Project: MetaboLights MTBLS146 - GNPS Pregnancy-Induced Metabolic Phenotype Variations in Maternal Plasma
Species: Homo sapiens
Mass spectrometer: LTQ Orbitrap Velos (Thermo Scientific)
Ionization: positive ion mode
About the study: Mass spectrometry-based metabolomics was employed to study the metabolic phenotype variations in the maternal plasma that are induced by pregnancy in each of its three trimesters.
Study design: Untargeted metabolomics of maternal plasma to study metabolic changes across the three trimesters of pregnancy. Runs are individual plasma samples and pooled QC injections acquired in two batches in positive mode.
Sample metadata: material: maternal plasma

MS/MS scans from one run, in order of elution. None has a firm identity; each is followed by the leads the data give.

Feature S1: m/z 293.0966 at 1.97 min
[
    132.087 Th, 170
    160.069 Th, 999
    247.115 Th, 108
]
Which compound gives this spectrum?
Ion formula C10H17N2O8+; adduct and structure open. This scan alone may not settle the call.

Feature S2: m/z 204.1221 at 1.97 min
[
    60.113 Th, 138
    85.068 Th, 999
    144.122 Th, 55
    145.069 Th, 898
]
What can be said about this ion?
Tentative composition C9H18NO4+. This scan alone may not settle the call. Some main peaks are unassigned, so the spectrum may be mixed.

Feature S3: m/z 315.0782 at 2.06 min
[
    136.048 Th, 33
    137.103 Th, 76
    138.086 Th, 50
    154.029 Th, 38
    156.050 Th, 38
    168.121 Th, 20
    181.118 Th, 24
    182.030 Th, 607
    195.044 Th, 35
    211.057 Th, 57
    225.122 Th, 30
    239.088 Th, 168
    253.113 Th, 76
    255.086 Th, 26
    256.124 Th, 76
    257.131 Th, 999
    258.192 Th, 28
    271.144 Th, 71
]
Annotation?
Tentative composition C10H16N2NaO8+. This scan alone may not settle the call. Some main peaks are unassigned, so the spectrum may be mixed.

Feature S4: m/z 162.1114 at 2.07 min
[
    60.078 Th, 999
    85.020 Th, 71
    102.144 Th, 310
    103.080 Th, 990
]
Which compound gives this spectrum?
Tentative composition C7H16NO3+. This scan alone may not settle the call. Some main peaks are unassigned, so the spectrum may be mixed.

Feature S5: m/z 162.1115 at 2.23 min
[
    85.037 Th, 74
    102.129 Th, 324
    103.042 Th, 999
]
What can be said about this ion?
Tentative composition C7H16NO3+. Some main peaks are unassigned, so the spectrum may be mixed.

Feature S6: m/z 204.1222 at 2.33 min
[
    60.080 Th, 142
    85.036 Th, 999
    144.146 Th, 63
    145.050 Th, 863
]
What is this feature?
Tentative composition C9H18NO4+. This scan alone may not settle the call.

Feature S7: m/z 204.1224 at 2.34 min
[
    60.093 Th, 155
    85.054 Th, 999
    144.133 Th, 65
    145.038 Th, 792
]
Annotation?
Ion formula C9H18NO4+; adduct and structure open. This scan alone may not settle the call. Some main peaks are unassigned, so the spectrum may be mixed.

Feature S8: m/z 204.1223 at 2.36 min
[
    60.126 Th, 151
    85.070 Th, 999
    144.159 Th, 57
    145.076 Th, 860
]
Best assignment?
Ion formula C9H18NO4+; adduct and structure open. This scan alone may not settle the call. Some main peaks are unassigned, so the spectrum may be mixed.

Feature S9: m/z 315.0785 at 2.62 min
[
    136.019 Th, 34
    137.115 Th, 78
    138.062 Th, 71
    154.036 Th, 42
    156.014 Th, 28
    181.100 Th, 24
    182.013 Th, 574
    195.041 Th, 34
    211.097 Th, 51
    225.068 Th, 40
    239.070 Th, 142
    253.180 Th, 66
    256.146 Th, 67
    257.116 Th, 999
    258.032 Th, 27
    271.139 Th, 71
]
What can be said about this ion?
Tentative composition C10H16N2NaO8+. This scan alone may not settle the call. Some main peaks are unassigned, so the spectrum may be mixed.

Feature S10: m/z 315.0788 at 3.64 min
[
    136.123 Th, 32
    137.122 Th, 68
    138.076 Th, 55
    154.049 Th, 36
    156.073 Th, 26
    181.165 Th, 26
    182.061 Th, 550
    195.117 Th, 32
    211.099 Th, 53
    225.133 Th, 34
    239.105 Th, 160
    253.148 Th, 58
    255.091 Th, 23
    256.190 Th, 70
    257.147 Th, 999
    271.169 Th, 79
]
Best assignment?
Tentative composition C10H16N2NaO8+. This scan alone may not settle the call. Some main peaks are unassigned, so the spectrum may be mixed.

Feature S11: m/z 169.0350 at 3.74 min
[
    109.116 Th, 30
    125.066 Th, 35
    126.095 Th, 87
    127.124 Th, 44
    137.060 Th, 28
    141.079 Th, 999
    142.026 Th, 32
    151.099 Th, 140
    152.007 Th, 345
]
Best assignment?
Tentative composition C5H5N4O3+. This scan alone may not settle the call. Some main peaks are unassigned, so the spectrum may be mixed.

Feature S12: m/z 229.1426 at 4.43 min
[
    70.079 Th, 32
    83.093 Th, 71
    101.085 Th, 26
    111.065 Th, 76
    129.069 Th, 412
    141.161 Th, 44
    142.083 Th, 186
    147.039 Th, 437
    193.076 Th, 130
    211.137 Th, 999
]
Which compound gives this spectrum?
Tentative composition C12H21O4+. This scan alone may not settle the call. Some main peaks are unassigned, so the spectrum may be mixed.

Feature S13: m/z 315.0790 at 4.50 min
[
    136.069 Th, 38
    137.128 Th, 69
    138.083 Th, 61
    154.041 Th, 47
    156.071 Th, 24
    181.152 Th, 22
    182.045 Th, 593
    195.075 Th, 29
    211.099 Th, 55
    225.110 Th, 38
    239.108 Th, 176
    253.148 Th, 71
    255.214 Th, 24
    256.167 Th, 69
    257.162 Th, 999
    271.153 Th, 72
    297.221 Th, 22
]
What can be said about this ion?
Ion formula C10H16N2NaO8+; adduct and structure open. This scan alone may not settle the call. Some main peaks are unassigned, so the spectrum may be mixed.

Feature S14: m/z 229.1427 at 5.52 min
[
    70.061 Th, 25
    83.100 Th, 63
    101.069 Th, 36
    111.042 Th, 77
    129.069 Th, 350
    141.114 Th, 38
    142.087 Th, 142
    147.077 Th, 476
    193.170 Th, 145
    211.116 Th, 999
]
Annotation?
Tentative composition C12H21O4+. This scan alone may not settle the call. Some main peaks are unassigned, so the spectrum may be mixed.

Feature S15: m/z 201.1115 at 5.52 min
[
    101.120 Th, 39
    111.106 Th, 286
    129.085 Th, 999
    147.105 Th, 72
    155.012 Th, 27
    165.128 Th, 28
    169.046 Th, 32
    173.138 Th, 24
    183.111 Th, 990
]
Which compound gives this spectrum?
Tentative composition C10H17O4+. This scan alone may not settle the call. Some main peaks are unassigned, so the spectrum may be mixed.

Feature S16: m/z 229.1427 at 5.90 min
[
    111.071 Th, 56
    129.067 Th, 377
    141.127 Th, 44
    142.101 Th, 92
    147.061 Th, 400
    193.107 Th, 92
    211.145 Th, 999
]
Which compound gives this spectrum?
Ion formula C12H21O4+; adduct and structure open. This scan alone may not settle the call. Some main peaks are unassigned, so the spectrum may be mixed.
